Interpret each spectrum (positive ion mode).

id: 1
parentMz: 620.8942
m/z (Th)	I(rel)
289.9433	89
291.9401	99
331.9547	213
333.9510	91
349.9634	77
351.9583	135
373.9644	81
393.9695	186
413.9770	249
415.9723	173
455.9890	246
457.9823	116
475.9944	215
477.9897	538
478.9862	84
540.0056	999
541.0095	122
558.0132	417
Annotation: Likely inorganic or metal-containing ion. It comes off at 1.6 min.

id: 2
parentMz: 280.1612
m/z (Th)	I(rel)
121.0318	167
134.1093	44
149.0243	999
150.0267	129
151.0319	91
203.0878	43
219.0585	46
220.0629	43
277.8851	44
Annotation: Ion formula probably C16H23O4+. The selected precursor is its M+1 isotope peak. It comes off at 7.0 min.

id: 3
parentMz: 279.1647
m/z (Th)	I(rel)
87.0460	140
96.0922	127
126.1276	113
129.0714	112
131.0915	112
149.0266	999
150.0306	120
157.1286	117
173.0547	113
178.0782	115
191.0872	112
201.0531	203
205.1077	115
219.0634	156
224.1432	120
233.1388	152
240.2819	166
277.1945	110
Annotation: Fragments with one fitting formula: 126.1276 C8H16N+. It comes off at 10.2 min.

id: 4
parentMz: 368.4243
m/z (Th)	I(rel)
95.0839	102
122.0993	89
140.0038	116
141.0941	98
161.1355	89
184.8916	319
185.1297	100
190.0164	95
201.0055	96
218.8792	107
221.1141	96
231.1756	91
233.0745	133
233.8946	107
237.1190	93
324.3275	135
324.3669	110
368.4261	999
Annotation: Not annotated. It comes off at 8.9 min.

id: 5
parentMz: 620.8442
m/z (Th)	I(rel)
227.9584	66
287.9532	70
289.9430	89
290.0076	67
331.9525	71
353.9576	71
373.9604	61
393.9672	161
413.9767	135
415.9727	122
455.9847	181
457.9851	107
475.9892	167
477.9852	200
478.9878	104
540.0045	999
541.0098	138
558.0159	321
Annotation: Likely inorganic or metal-containing ion. It comes off at 4.6 min.

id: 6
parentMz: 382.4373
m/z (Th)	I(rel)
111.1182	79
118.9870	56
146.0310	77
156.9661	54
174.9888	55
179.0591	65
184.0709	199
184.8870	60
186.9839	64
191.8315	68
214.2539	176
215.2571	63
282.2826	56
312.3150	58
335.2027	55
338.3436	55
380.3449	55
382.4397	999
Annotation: Fragments with one fitting formula: 111.1182 C8H15+. It comes off at 8.1 min.

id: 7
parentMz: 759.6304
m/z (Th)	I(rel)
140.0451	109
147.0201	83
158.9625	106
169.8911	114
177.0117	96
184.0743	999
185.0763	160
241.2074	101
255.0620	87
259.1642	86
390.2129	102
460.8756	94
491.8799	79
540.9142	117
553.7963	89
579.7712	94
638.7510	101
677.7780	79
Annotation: A weak lead: SM 38:1;O2, C43H87N2O6P, [M+H]+. A better scan would help confirm this. It comes off at 7.2 min.

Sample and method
Acquired on: maXis
Study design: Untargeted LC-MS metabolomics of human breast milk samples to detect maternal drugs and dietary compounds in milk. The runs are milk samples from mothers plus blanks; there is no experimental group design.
This injection: method: RPLC positive mode, maXis impact HD; run type: blank
Data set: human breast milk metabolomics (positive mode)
